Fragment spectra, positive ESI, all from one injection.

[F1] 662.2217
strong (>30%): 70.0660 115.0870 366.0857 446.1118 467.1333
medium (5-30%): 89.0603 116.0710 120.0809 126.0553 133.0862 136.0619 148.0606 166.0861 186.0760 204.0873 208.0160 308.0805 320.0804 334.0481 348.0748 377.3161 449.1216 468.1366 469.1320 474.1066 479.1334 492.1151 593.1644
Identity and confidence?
Low-mass fragments fit 148.0606 C5H10NO4+, 136.0619 C5H6N5+, 133.0862 C6H13O3+, 126.0553 C6H8NO2+, 120.0809 C8H10N+, 116.0710 C5H10NO2+, 115.0870 C5H11N2O+, 89.0603 C4H9O2+. Observed at 435 s.

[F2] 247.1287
strong (>30%): 72.0816 [C4H10N+] 84.0451 [C4H6NO+] 118.0866 [C5H12NO2+] 184.0970 [C9H14NO3+ (CH5NO2 lost)]
medium (5-30%): 86.0971 [C5H12N+] 130.0501 [C5H8NO3+] 132.1021 [C6H14NO2+] 201.1237 [C9H17N2O3+ (CH2O2 lost)] 230.1022 [C10H16NO5+ (NH3 lost)] 247.1295 [C10H19N2O5+ (precursor)]
weak (<5%): 70.0296 [C3H4NO+] 73.0849 119.0899 156.1018
Annotation?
[M+H]+ of C10H18N2O5; best candidate, uncertain: gamma-glutamylvaline, CC(C)C(NC(=O)CCC(N)C(=O)O)C(=O)O. Likely class: Carboxylic acids and derivatives. Observed at 431 s.
Ranked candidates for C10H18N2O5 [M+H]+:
- 0.70 gamma-glutamylvaline, CC(C)C(NC(=O)CCC(N)C(=O)O)C(=O)O
- 0.04 2-amino-5-[[(1S)-1-carboxybutyl]amino]-5-oxopentanoic acid, CCCC(NC(=O)CCC(N)C(=O)O)C(=O)O
- 0.26 something else

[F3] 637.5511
strong (>30%): 115.0870 [C5H11N2O+]
medium (5-30%): 70.0660 [C4H8N+] 116.0710 [C5H10NO2+] 333.2902 [C21H37N2O+] 351.3008 [C21H39N2O2+] 352.2813 369.3112 [C21H41N2O3+]
weak (<5%): 116.0903 133.0972 [C5H13N2O2+] 365.3166 [C22H41N2O2+] 383.3266
Best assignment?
Ion C38H73N2O5+, likely [M+H]+ of C38H72N2O5; structure open. Observed at 438 s.
Ranked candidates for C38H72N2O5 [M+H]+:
- 0.12 CCCCCCCCC=CCCCCCCCC(=O)OC(CCCCCCC)CCCCCCC(=O)NC(CCCN)C(=O)O
- 0.04 CCCCCCC=CCCCCCCCC(=O)OC(CCCCCCCC)CCCCCCCC(=O)NC(CCCN)C(=O)O
- 0.04 CCCCCCCCC=CCCCCCCCC(=O)OC(CCCCCCCCCCCC)CC(=O)NC(CCCN)C(=O)O (in silico)
- 0.03 CCCCCCCCC=CCCCCCCCCCC(=O)OC(CCCCCC)CCCCCC(=O)NC(CCCN)C(=O)O
- 0.77 something else

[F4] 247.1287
strong (>30%): 72.0816 [C4H10N+ valine immonium] 84.0451 [C4H6NO+] 118.0866 [C5H12NO2+ (*NC(C(=O)O)C(C)C)]
medium (5-30%): 130.0501 [C5H8NO3+ (*C(=O)CCC(N)C(=O)O)] 184.0971 [C9H14NO3+ (CH5NO2 lost)] 230.1027 [C10H16NO5+ (NH3 lost)] 247.1287 [C10H19N2O5+ (precursor)]
weak (<5%): 73.0848 86.0970 [C5H12N+] 119.0900 156.1022 [C8H14NO2+ (C2H5NO3 lost)] 185.1006 201.1240 231.1058
Identity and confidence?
Likely gamma-glutamylvaline, CC(C)C(NC(=O)CCC(N)C(=O)O)C(=O)O (C10H18N2O5, [M+H]+). Observed at 442 s.
Ranked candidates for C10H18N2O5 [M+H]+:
- 0.70 gamma-glutamylvaline, CC(C)C(NC(=O)CCC(N)C(=O)O)C(=O)O
- 0.04 2-amino-5-[[(1S)-1-carboxybutyl]amino]-5-oxopentanoic acid, CCCC(NC(=O)CCC(N)C(=O)O)C(=O)O
- 0.26 something else

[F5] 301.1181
strong (>30%): 158.0926 283.1082 [C16H15N2O3+ (H2O lost)]
medium (5-30%): 57.0718 67.0561 71.0874 95.0873 104.0712 [C4H10NO2+] 113.0601 [C6H9O2+] 121.0650 [C8H9O+] 128.0710 [C6H10NO2+] 128.1073 142.0864 [C7H12NO2+] 144.1022 158.1177 180.0022 211.0869 [C13H11N2O+ (C3H6O3 lost)] 239.0818 [C14H11N2O2+ (C2H6O2 lost)] 265.0992 284.1111 299.1009 299.2580 301.1168 [C16H17N2O4+ (precursor)]
weak (<5%): 70.0670 85.0667 86.0983 114.0558 [C5H8NO2+] 136.0620 247.0858
Annotation?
Ion C16H17N2O4+, likely [M+H]+ of C16H16N2O4; structure open. Observed at 418 s.

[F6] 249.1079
strong (>30%): 72.0816 [C4H10N+] 74.0608 [C3H8NO+] 84.0451 [C4H6NO+] 102.0555 [C4H8NO2+] 118.0866 [C5H12NO2+] 120.0658 [C4H10NO3+] 130.0501 [C5H8NO3+]
medium (5-30%): 56.0504 [C3H6N+] 86.0971 [C5H12N+] 184.0971 186.0765 [C8H12NO4+ (CH5NO2 lost)] 230.1023 231.0974 [C9H15N2O5+ (H2O lost)] 232.0812 [C9H14NO6+ (NH3 lost)]
weak (<5%): 73.0849 88.0400 119.0899 121.0695 134.0447 140.0708 185.0903 249.1043
Best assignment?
[M+H]+ of C9H16N2O6; best candidate, uncertain: gamma-glutamylthreonine, CC(O)C(NC(=O)CCC(N)C(=O)O)C(=O)O. Observed at 449 s.
Ranked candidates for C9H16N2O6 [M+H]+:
- 0.64 gamma-glutamylthreonine, CC(O)C(NC(=O)CCC(N)C(=O)O)C(=O)O
- 0.36 something else

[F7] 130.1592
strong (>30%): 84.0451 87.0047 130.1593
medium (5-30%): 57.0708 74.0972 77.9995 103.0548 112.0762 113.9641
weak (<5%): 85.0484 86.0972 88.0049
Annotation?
Ion formula C8H20N+; adduct and structure open. Some main peaks are unassigned, so the spectrum may be mixed. Observed at 422 s.

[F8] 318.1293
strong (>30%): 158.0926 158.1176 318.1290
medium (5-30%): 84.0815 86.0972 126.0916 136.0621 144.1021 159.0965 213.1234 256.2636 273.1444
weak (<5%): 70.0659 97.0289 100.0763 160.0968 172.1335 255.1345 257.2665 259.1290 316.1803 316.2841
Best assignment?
Ranked ion formulas (unconfirmed): C12H20N3O7+, score 0.57. The first would be C12H19N3O7 as [M+H]+. If C12H20N3O7+: assigned ions: 213.1234 C10H17N2O3+, 172.1335 C9H18NO2+, 160.0968 C7H14NO3+, 158.1176 C8H16NO2+, 158.0926 C6H12N3O2+, 144.1021 C7H14NO2+, 126.0916 C7H12NO+, 100.0763 C5H10NO+, 86.0972 C5H12N+, 84.0815 C5H10N+. Observed at 433 s.

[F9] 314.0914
strong (>30%): 97.0290 [C5H5O2+] 136.0620 [C5H6N5+]
medium (5-30%): 143.0164 [C6H7O2S+] 150.0578 180.0883 [C7H10N5O+] 276.0902 312.3626
weak (<5%): 98.0323 133.0319 137.0662 164.0570 [C6H6N5O+] 178.0728 230.0847 277.0929 283.1446 294.1029 296.0807 314.0913 [C11H16N5O4S+ (precursor)]
Annotation?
Ion C11H16N5O4S+, likely [M+H]+ of C11H15N5O4S; structure open. Observed at 439 s.
Ranked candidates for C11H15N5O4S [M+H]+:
- 0.30 5'-Deoxy-5'-(methylsulfinyl)adenosine, C[S+]([O-])CC1OC(n2cnc3c(N)ncnc32)C(O)C1O
- 0.70 something else

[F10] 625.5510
strong (>30%): 115.0870 [C5H11N2O+]
medium (5-30%): 70.0659 [C4H8N+] 116.0710 [C5H10NO2+] 333.2899 351.3005 [C21H39N2O2+] 352.2807 369.3111
weak (<5%): 116.0903 133.0973
What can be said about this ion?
Tentatively CCCCCCCCCCCCCCCC(=O)OC(CCCCCCCCCCCCC)CC(=O)NC(CCCN)C(=O)O or a related isomer (C37H72N2O5, [M+H]+). Observed at 433 s.
Ranked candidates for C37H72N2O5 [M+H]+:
- 0.42 CCCCCCCCCCCCCCCC(=O)OC(CCCCCCCCCCCCC)CC(=O)NC(CCCN)C(=O)O
- 0.04 CCCCCCCCCCCCCCCC(=O)OC(CCCCCCCC)CCCCCCC(=O)NC(CCCN)C(=O)O
- 0.54 something else

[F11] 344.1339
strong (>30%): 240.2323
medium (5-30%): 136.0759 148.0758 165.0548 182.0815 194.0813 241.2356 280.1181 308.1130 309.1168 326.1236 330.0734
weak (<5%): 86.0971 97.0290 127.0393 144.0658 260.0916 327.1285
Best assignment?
Ion C15H22NO8+, likely [M+H]+ of C15H21NO8; structure open. Some main peaks are unassigned, so the spectrum may be mixed. Observed at 428 s.

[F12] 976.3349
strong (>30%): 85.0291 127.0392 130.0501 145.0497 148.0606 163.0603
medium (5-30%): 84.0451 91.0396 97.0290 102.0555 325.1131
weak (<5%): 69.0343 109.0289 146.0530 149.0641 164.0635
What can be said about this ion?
Low-mass fragments fit 163.0603 C6H11O5+, 148.0606 C5H10NO4+, 145.0497 C6H9O4+, 130.0501 C5H8NO3+, 127.0392 C6H7O3+, 102.0555 C4H8NO2+, 97.0290 C5H5O2+, 91.0396 C3H7O3+, 85.0291 C4H5O2+, 84.0451 C4H6NO+. Often a marker: 163.0603 (hexose oxonium), 84.0451 (glutamate or glutamine fragment); isomers are possible. Observed at 436 s.

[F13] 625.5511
strong (>30%): 115.0870 [C5H11N2O+]
medium (5-30%): 70.0659 [C4H8N+] 116.0710 [C5H10NO2+] 116.0902 333.2903 [C21H37N2O+] 351.3005 [C21H39N2O2+] 352.2808 369.3114 [C21H41N2O3+]
weak (<5%): 133.0972
What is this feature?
Tentatively CCCCCCCCCCCCCCCC(=O)OC(CCCCCCCCCCCCC)CC(=O)NC(CCCN)C(=O)O or a related isomer (C37H72N2O5, [M+H]+). Likely class: Carboxylic acids and derivatives. Observed at 444 s.
Ranked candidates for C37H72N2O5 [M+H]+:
- 0.42 CCCCCCCCCCCCCCCC(=O)OC(CCCCCCCCCCCCC)CC(=O)NC(CCCN)C(=O)O
- 0.04 CCCCCCCCCCCCCCCC(=O)OC(CCCCCCCC)CCCCCCC(=O)NC(CCCN)C(=O)O
- 0.54 something else

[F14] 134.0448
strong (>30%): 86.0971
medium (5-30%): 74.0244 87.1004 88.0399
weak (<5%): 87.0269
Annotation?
Ion formula C4H8NO4+; adduct and structure open. This scan alone may not settle the call. Some main peaks are unassigned, so the spectrum may be mixed. Observed at 434 s.

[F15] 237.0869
strong (>30%): 70.0659 [C4H8N+] 146.0601 [C9H8NO+ (C2H5NO3 lost)] 218.0753
medium (5-30%): 123.0555 [C6H7N2O+] 147.0636 195.0726 207.0320 208.0161
weak (<5%): 74.0244 76.0400 [C2H6NO2+] 84.0814 148.9904 160.0604 202.0170
Which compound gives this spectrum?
Tentative composition C11H13N2O4+. Observed at 426 s.

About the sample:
Sample origin: Streptomyces nojiriensis
Acquired on: Q Exactive HF
Genome: CP071139
Strain: JCM 3382
Genotype: wild type
Material: culture extract
Title: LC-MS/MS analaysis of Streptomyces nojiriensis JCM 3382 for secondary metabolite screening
Tags: Streptomyces nojiriensis JCM 3382, antibiotics, nojirimycin, biosynthetic gene cluster, secondary metabolism, comparative genomics
